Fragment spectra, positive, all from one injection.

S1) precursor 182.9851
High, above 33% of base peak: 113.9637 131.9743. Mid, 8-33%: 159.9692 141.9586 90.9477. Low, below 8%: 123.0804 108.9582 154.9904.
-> Reads as inorganic or metal-containing ion. Eluted at 166 s.

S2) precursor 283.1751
High, above 33% of base peak: 89.0598 [C4H9O2+ (*CCOCCO)] 133.0859 [C6H13O3+ (*CCOCCOCCO)]. Mid, 8-33%: 283.1786 [C12H27O7+ (precursor)] 177.1121 [C8H17O4+ (*CCOCCOCCOCCO)]. Low, below 8%: 224.1389 235.1681 216.8401 241.0506.
-> Likely Hexaethylene glycol, OCCOCCOCCOCCOCCOCCO (C12H26O7, [M+H]+). Eluted at 177 s.
Ranked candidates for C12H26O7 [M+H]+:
- 82% Hexaethylene glycol, OCCOCCOCCOCCOCCOCCO
- 18% other

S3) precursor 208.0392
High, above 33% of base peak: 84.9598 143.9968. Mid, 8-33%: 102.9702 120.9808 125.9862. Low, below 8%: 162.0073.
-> Reads as calcium adduct ion (CaC7H10N3O2+). Eluted at 192 s.

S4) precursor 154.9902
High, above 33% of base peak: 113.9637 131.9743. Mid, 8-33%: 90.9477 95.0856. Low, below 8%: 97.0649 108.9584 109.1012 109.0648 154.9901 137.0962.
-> Reads as iron adduct ion (FeC4H7N2O+). Eluted at 195 s.

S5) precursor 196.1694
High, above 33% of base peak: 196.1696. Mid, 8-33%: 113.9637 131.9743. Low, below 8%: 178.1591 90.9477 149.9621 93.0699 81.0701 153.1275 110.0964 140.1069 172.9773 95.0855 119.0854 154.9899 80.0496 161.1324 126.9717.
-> Tentative composition C12H22NO+. Eluted at 205 s.

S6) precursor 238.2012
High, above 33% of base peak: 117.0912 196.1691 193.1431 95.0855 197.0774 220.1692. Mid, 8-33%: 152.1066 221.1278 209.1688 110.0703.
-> Tentative composition C11H28NO4+. This scan alone may not settle the call. Eluted at 207 s.

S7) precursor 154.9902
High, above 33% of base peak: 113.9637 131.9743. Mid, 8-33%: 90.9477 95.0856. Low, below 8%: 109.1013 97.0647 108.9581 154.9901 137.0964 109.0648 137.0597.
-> Reads as iron adduct ion (FeC4H7N2O+). Eluted at 217 s.

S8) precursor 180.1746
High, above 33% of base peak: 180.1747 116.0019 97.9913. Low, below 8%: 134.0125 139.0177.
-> Tentative composition C12H22N+. This spectrum alone may not be enough to confirm it. Eluted at 221 s.

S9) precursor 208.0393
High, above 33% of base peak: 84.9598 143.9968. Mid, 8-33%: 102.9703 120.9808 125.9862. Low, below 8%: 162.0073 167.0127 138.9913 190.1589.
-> Reads as calcium adduct ion (CaC7H10N3O2+). Eluted at 223 s.

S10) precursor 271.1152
High, above 33% of base peak: 271.1157 [C11H20NaO6+ (precursor)] 197.0785 [C8H14NaO4+ (C3H6O2 lost)]. Mid, 8-33%: 123.0418 [C5H8NaO2+] 137.0572 [C6H10NaO2+]. Low, below 8%: 251.2877 85.0084 116.9262.
-> Tentative composition C11H20NaO6+. Eluted at 224 s.

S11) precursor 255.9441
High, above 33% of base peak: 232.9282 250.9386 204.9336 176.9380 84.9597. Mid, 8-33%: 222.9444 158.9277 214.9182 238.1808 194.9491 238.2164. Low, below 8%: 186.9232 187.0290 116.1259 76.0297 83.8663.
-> Reads as inorganic or metal-containing ion. Eluted at 229 s.

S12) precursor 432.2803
High, above 33% of base peak: 89.0598 [C4H9O2+ (*CCOCCO)] 133.0859 [C6H13O3+ (*CCOCCOCCO)]. Mid, 8-33%: 415.2531 [C18H39O10+ (NH3 lost)] 177.1118 [C8H17O4+ (*CCOCCOCCOCCO)]. Low, below 8%: 87.0443 [C4H7O2+] 107.0705 283.1739 327.2010 221.1384 432.2806 [C18H42NO10+ (precursor)].
-> Likely Nonaethylene glycol, OCCOCCOCCOCCOCCOCCOCCOCCOCCO (C18H38O10, [M+NH4]+). Class: Organooxygen compounds. Eluted at 232 s.
Ranked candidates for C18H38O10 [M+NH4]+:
- 88% Nonaethylene glycol, OCCOCCOCCOCCOCCOCCOCCOCCOCCO
- 12% other

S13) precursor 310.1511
High, above 33% of base peak: 310.1514 [C13H20N5O4+ (precursor)] 208.1195 [C9H14N5O+]. Mid, 8-33%: 250.1301 [C11H16N5O2+ (C2H4O2 lost)]. Low, below 8%: 181.0721 [C7H9N4O2+] 103.0390 85.0286.
-> Tentative composition C13H20N5O4+. Eluted at 252 s.

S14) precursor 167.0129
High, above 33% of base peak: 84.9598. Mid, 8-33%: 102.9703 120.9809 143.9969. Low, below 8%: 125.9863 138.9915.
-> Reads as inorganic or metal-containing ion. Eluted at 256 s.

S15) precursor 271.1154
High, above 33% of base peak: 271.1159 [C11H20NaO6+ (precursor)] 197.0788 [C8H14NaO4+ (C3H6O2 lost)]. Mid, 8-33%: 123.0418 [C5H8NaO2+] 125.0211 [C4H6NaO3+] 137.0571 [C6H10NaO2+] 194.1546 212.0710. Low, below 8%: 114.1024 81.0699 [C6H9+] 141.0916 [C8H13O2+] 123.0805 [C8H11O+] 236.1757 212.1654 81.9346 83.0106 [C2H4NaO2+] 98.0596 76.9450 179.0686 [C8H12NaO3+ (C3H8O3 lost)].
-> Tentative composition C11H20NaO6+. Eluted at 256 s.

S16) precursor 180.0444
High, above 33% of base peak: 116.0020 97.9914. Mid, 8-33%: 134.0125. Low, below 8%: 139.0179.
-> Reads as calcium adduct ion (CaC6H10N3O+). Eluted at 258 s.

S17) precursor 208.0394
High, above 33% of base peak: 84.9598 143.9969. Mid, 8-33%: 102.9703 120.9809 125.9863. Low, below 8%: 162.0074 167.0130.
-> Reads as calcium adduct ion (CaC7H10N3O2+). Eluted at 261 s.

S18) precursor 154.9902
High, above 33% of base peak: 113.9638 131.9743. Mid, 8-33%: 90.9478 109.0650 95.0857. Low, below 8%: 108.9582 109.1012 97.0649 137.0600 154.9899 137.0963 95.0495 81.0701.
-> Reads as iron adduct ion (FeC4H7N2O+). Eluted at 265 s.

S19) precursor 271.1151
High, above 33% of base peak: 271.1154 [C11H20NaO6+ (precursor)] 197.0784 [C8H14NaO4+ (C3H6O2 lost)]. Mid, 8-33%: 137.0574 [C6H10NaO2+] 123.0417 [C5H8NaO2+] 125.0216 [C4H6NaO3+]. Low, below 8%: 224.9405 97.0647 [C6H9O+] 123.0801 [C8H11O+] 199.0950 [C8H16NaO4+ (C3H4O2 lost)] 187.9061 203.0355 83.0104 [C2H4NaO2+] 109.0469.
-> Tentative composition C11H20NaO6+. Eluted at 283 s.

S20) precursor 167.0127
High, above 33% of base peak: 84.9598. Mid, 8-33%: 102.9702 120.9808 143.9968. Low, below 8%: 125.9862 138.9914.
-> Reads as inorganic or metal-containing ion. Eluted at 288 s.

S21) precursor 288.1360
High, above 33% of base peak: 288.1362 [C15H23KNO2+ (precursor)]. Mid, 8-33%: 100.0756 [C5H10NO+]. Low, below 8%: 118.0863 [C5H12NO2+] 93.0700 [C7H9+] 82.0653 [C5H8N+] 91.0542 [C7H7+] 117.0699 [C9H9+] 79.0545 [C6H7+] 184.0886 107.0855 [C8H11+] 101.0597 [C5H9O2+] 83.0492 [C5H7O+] 119.0858 [C9H11+] 252.1570 111.0440 [C6H7O2+] 123.0801 [C8H11O+] 135.0807 [C9H11O+] 253.1432.
-> Tentative composition C15H23KNO2+. This ion alone may not settle the call. Eluted at 294 s.

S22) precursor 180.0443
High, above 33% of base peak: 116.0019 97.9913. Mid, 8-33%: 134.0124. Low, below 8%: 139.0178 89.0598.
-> Reads as calcium adduct ion (CaC6H10N3O+). Eluted at 294 s.

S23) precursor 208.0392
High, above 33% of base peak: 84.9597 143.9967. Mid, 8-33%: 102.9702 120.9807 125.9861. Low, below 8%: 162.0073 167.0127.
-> Reads as calcium adduct ion (CaC7H10N3O2+). Eluted at 298 s.

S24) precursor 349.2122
High, above 33% of base peak: 281.1497 [C14H21N2O4+ (C5H8 lost)] 349.2123 [C19H29N2O4+ (precursor)]. Mid, 8-33%: 147.0917 [C9H11N2+].
-> Ion formula C19H29N2O4+; adduct and structure open. Eluted at 318 s.

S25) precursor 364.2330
High, above 33% of base peak: 98.0964 [C6H12N+] 364.2347 [C17H34NO7+ (precursor)] 202.1438 [C10H20NO3+]. Mid, 8-33%: 260.1861 [C13H26NO4+]. Low, below 8%: 156.1386 [C9H18NO+] 87.0441 [C4H7O2+] 346.2386 126.0913 294.9810 81.0700 262.1270 96.0809.
-> Ion C17H34NO7+, likely [M+H]+ of C17H33NO7; structure open. Eluted at 318 s.

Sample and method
Source given for the study: environmental samples
MS platform: Q Exactive
Run details: material: dissolved organic matter from seawater (PPL extract); setting: oxycline; method: C18 reverse phase, Q Exactive, positive ESI; extract: solid phase extraction (PPL), methanol
Title: Lab ETNP 2017 and 2018
